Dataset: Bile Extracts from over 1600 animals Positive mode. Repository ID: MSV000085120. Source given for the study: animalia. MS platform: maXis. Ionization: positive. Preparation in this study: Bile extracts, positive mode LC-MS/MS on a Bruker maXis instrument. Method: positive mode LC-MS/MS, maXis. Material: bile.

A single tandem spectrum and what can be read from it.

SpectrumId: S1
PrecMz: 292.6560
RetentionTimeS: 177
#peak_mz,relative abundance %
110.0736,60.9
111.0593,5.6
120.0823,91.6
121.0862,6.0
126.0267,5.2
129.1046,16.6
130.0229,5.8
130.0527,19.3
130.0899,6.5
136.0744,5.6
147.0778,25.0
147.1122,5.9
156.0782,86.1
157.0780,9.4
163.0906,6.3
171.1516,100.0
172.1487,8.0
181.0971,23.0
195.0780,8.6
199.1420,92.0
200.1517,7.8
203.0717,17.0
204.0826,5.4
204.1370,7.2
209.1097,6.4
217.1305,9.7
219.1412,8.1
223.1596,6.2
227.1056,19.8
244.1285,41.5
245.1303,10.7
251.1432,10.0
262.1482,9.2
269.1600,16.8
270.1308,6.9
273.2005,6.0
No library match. Formula: undetermined.
